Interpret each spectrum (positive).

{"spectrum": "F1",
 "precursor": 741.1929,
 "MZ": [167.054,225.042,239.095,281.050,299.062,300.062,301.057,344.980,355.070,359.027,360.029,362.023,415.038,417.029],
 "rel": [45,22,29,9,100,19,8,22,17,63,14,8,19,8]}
Reads as siloxane background ion. Retention 8.9 min.

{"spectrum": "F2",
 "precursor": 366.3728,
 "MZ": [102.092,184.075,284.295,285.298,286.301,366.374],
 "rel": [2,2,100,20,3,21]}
[M+H]+ of C24H47NO; probably N-cyclohexyloctadecanamide, CCCCCCCCCCCCCCCCCC(=O)NC1CCCCC1 or a near isomer. Class: Fatty Acyls. Retention 8.6 min.
Assigned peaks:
- m/z 366.374 precursor
- m/z 284.295 C18H38NO+
Ranked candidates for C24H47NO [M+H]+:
- N-cyclohexyloctadecanamide, CCCCCCCCCCCCCCCCCC(=O)NC1CCCCC1: 78%
- something else: 22%

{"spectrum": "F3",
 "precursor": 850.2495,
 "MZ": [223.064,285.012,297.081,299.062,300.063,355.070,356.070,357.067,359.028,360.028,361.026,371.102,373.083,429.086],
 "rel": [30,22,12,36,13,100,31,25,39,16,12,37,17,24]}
Reads as siloxane background ion. Retention 9.3 min.

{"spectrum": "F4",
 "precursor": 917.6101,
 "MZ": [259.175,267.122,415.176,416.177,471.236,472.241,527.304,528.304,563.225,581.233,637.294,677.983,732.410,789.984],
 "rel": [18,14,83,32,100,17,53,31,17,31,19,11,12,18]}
Tentative composition C56H85O10+. A better scan would help confirm this. Retention 8.6 min.

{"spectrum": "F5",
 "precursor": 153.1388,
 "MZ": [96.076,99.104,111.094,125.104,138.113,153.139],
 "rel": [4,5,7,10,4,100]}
Tentative composition C9H17N2+. A better scan would help confirm this. Retention 9.2 min.

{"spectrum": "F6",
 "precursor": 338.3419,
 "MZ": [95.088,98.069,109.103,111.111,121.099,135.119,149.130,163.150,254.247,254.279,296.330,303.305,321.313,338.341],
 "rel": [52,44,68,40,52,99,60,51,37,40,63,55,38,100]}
Precursor loses H2O + NH3 to 303.305. No formula scored well. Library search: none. Retention 8.8 min.

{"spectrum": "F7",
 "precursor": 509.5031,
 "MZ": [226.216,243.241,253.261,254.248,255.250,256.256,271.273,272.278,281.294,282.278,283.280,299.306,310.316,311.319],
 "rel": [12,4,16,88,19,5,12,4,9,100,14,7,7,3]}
The ion is C32H65N2O2+. Retention 9.2 min.

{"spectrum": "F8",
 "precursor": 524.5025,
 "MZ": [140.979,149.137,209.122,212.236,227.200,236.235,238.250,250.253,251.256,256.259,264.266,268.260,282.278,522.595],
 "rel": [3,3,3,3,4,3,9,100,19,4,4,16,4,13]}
Tentatively the lipid Cer 33:1;O2 (C33H65NO3, [M+H]+). A better scan would help confirm this. Retention 9.1 min.
Assigned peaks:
- m/z 250.253 C17H32N+

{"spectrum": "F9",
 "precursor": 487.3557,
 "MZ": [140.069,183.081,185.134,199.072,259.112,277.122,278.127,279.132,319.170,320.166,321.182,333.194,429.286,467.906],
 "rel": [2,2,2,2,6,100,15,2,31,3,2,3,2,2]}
Tentative formulas, best first: C34H47O2+ 0.35. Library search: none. Retention 8.6 min.

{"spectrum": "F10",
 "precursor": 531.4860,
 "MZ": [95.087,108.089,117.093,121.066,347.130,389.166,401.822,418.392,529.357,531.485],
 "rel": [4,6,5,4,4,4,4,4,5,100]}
The ion is C32H64N2NaO2+. Another ion of the same compound would help confirm this. Retention 9.3 min.

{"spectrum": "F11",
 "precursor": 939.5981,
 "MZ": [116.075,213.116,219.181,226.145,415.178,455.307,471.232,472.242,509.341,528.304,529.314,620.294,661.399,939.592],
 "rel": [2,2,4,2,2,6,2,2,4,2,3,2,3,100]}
Tentative composition C56H84NaO10+. Another ion of the same compound would help confirm this. Retention 8.6 min.

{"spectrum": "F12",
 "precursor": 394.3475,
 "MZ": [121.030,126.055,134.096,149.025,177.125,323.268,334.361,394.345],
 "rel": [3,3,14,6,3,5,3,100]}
Tentative composition C28H44N+. A better scan would help confirm this. Retention 8.7 min.

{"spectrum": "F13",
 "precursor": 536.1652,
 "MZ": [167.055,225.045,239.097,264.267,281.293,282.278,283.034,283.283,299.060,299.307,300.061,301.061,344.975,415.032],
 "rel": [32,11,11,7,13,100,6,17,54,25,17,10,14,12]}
Reads as siloxane background ion. A better scan would help confirm this. Retention 9.3 min.

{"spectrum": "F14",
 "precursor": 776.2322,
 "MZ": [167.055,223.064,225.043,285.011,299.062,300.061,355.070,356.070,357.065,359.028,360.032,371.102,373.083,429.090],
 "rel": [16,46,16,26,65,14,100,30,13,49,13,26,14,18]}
Reads as siloxane background ion. Retention 8.9 min.

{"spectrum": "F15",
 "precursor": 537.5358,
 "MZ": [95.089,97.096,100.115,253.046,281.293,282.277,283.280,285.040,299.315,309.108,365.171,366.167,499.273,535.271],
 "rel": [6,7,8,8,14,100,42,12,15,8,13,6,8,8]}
Tentative composition C34H69N2O2+. Retention 8.7 min.

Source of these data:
Listed for the study as a whole: Alouatta sara, Amazona leucocephala, apteryx mantelli, Arapaima gigas
Instrument: maXis
Method: Kinetex Polar C18, qTOF maXis, positive mode
Extract: methanol, 6x diluted
Project: FB-IIN-GNPS Bile acids animal extracts 88 pos
